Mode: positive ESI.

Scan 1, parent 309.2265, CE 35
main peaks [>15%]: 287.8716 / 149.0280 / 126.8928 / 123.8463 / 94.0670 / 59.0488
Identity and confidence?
Tentative composition C15H33O6+. A better scan would help confirm this. Some main peaks are unassigned, so the spectrum may be mixed. It comes off at 14.0 min.

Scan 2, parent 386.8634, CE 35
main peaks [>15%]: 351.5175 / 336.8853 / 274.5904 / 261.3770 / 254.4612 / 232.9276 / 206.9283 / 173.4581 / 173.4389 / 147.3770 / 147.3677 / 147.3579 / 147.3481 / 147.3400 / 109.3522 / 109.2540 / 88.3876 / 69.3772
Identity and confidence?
Likely inorganic or metal-containing ion. Estimated probability 0.80. It comes off at 14.1 min.

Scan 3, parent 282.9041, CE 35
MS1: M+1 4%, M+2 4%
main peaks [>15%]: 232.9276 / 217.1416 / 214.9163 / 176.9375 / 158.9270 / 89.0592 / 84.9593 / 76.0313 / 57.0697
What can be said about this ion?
Likely inorganic or metal-containing ion. Estimated probability 0.80. It comes off at 13.9 min.

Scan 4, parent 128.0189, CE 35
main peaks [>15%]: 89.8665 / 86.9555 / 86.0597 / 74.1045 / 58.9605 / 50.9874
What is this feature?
Likely inorganic or metal-containing ion. Estimated probability 0.65. The spectrum may be mixed. It comes off at 14.3 min.

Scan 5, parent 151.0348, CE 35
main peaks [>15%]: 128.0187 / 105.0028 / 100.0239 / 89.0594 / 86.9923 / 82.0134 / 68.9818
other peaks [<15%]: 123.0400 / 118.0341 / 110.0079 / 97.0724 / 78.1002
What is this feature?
Probably not a sample metabolite as such: magnesium adduct ion, MgC5H7N2O2+. Estimated probability 0.79. The spectrum may be mixed. It comes off at 14.1 min.

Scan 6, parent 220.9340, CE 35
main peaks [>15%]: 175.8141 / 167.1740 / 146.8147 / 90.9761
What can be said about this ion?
Likely inorganic or metal-containing ion. Estimated probability 0.65. It comes off at 13.9 min.

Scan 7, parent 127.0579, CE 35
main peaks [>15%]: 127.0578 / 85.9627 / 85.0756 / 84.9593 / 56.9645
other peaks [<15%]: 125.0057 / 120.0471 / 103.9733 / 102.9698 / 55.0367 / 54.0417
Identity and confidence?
Ion formula C6H8NO2+; adduct and structure open. The selected precursor is its M+1 isotope peak. The spectrum may be mixed. It comes off at 14.2 min.

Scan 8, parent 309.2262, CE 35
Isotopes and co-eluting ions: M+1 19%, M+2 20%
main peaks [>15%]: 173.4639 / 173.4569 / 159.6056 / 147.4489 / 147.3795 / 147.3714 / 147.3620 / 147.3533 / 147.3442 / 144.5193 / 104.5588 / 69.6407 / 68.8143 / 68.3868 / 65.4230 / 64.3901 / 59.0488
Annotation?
Ion formula C15H33O6+; adduct and structure open. A better scan would help confirm this. Some main peaks are unassigned, so the spectrum may be mixed. It comes off at 14.1 min.

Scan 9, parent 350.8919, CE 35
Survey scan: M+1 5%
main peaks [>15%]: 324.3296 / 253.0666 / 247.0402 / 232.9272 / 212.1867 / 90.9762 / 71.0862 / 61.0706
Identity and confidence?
Likely inorganic or metal-containing ion. A better scan would help confirm this. Estimated probability 0.78. It comes off at 14.0 min.

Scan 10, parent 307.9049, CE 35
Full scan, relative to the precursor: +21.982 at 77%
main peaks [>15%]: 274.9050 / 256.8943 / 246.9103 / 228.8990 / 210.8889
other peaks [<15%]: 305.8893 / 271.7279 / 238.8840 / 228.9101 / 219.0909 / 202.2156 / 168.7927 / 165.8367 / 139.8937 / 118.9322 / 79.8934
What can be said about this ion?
Likely inorganic or metal-containing ion. Estimated probability 0.80. It comes off at 14.0 min.

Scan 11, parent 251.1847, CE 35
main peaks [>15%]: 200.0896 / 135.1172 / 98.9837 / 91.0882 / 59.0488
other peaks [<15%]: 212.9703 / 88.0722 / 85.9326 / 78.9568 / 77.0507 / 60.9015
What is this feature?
Ion formula C12H27O5+; adduct and structure open. A better scan would help confirm this. Some main peaks are unassigned, so the spectrum may be mixed. The spectrum may be mixed. It comes off at 14.2 min.

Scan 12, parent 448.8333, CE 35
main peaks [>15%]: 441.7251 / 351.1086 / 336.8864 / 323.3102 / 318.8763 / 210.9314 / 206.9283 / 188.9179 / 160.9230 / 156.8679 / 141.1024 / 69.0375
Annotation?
Likely inorganic or metal-containing ion. Estimated probability 0.65. It comes off at 13.8 min.

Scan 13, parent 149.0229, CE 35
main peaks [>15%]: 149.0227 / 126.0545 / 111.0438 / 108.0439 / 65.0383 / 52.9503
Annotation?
Ion formula C8H5O3+; adduct and structure open. A better scan would help confirm this. Some main peaks are unassigned, so the spectrum may be mixed. The spectrum may be mixed. It comes off at 14.2 min.

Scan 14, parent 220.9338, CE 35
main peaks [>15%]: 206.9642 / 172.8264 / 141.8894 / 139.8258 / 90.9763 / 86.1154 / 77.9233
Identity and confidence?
Likely inorganic or metal-containing ion. Estimated probability 0.65. It comes off at 14.3 min.

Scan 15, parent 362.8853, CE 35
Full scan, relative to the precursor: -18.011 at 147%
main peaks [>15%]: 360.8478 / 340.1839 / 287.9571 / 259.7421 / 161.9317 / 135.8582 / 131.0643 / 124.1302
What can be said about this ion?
Likely inorganic or metal-containing ion. Estimated probability 0.65. It comes off at 14.0 min.

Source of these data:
Species: Homo sapiens
MS platform: Obitrap ID-X Tribrid
Study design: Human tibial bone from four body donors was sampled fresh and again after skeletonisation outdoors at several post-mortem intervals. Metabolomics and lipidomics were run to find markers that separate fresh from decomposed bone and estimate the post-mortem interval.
Time: 2-10 days (fresh, pre-placement)
Clinical group: deceased body donor
Method: HILIC, positive ESI, metabolomics
Material: tibial bone
Decomposition stage: Fresh
Title: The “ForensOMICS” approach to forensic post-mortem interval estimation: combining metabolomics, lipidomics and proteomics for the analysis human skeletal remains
